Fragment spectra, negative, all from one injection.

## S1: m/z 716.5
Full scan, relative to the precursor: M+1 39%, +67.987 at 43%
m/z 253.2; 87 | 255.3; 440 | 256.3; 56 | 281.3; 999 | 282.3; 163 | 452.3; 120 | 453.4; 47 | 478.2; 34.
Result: Tentative composition C39H75NO8P-. RT = 72.3 min Energy setting: 35.

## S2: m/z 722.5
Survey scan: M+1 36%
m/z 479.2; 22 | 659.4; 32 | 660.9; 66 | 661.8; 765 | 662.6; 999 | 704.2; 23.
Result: Tentative composition C37H73NO10P-. RT = 74.5 min Energy setting: 35.

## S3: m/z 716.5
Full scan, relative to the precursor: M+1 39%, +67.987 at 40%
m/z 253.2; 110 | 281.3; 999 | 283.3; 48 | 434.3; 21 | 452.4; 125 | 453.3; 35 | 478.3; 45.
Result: Tentative composition C39H75NO8P-. RT = 74.4 min Energy setting: 35.

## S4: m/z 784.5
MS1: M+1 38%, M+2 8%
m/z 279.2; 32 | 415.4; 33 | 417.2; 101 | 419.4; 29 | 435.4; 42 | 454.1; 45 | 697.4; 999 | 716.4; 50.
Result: Tentative composition C42H75NO10P-. RT = 72.1 min Energy setting: 35.

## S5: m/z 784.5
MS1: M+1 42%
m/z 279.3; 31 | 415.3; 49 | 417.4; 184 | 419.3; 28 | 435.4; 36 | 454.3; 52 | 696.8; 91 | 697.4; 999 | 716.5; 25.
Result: Tentatively the lipid PS 36:3 (C42H76NO10P, [M-H]-). A better scan would help confirm this. RT = 74.7 min Energy setting: 35.

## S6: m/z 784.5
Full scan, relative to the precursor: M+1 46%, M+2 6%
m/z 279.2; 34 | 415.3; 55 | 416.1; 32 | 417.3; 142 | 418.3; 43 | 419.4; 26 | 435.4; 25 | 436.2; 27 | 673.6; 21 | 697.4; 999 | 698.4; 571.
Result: Tentatively the lipid PE 34:1 (C39H76NO8P, [M-H+HCOONa]-). Another ion of the same compound would help confirm this. RT = 71.7 min Energy setting: 35.

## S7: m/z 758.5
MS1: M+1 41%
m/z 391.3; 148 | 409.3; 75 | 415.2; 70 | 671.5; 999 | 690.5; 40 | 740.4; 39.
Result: Tentative composition C40H73NO10P-. RT = 72.0 min Energy setting: 35.

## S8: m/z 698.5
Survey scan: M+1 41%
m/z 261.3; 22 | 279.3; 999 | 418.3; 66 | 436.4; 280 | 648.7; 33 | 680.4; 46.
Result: Tentative composition C39H73NO7P-. A better scan would help confirm this. RT = 71.4 min Energy setting: 35.

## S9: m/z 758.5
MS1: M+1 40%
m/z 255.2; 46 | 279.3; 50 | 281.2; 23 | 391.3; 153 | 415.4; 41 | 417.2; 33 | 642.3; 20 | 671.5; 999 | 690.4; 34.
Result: C40H73NO10P-; most likely C40H74NO10P as [M-H]-. No structure assigned. RT = 74.7 min Energy setting: 35.

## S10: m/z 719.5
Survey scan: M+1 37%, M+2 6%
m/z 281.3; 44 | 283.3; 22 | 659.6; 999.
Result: Tentative composition C38H76N2O8P-. RT = 74.2 min Energy setting: 35.

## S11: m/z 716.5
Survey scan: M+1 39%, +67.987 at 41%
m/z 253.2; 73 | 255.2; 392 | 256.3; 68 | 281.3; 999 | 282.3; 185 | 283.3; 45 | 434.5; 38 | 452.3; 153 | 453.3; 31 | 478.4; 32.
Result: Tentative composition C39H75NO8P-. Another ion of the same compound would help confirm this. RT = 71.3 min Energy setting: 35.

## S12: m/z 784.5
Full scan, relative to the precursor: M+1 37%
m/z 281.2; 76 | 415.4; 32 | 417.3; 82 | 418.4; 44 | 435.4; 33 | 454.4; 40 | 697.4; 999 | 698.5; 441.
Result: Tentatively the lipid PE 36:4 (C41H74NO8P, [M+HCOO]-). RT = 71.1 min Energy setting: 35.

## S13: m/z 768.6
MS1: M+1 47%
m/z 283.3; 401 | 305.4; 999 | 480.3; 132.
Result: Tentative composition C43H79NO8P-. RT = 74.3 min Energy setting: 35.

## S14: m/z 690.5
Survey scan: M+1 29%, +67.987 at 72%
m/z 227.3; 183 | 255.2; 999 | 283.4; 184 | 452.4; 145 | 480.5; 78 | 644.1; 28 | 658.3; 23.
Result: Tentative composition C37H73NO8P-. RT = 73.9 min Energy setting: 35.

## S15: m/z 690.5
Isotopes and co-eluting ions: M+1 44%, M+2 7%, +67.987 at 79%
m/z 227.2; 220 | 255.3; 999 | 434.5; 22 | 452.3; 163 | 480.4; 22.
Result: Tentative composition C37H73NO8P-. RT = 74.3 min Energy setting: 35.

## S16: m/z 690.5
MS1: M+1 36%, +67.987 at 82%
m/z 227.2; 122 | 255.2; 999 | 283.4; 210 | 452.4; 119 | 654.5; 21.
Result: Tentative composition C37H73NO8P-. RT = 72.0 min Energy setting: 35.

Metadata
Listed for the study as a whole: food metagenome, blank sample
Mass spectrometer: LTQ-FT (Thermo Fisher Scientific)
This injection: food: Cheeses (processed); organism: food metagenome
Title: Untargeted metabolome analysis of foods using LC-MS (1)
